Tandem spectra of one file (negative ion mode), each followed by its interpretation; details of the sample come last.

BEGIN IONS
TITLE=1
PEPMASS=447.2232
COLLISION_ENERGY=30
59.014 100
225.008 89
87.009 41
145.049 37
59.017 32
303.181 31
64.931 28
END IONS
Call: Tentative composition C21H35O10-. A better scan would help confirm this. tR 55 s.

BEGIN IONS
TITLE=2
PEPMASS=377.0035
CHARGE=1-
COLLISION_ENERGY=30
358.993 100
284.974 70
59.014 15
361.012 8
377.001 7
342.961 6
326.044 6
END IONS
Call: Losses from the precursor: H2O to 358.993. tR 56 s.

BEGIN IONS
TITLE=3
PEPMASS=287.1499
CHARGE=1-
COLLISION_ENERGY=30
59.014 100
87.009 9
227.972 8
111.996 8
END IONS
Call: Tentative composition C14H23O6-. Confidence 0.62. The spectrum may be mixed. tR 56 s.
Peak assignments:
  59.014 C2H3O2-
  87.009 C3H3O3-

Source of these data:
Organism: Caenorhabditis elegans
Instrument: Thermo Orbitrap ID-X Tribrid
Study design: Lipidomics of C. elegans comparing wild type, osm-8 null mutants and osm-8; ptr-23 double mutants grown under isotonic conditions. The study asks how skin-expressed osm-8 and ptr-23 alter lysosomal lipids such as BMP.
Material: whole worms (day 1 adults)
Medium: NGM plates with OP50, 51 mM NaCl
Genotype: wild type
Method: negative mode lipidomics, C18
Time: day 1 adult
Dataset: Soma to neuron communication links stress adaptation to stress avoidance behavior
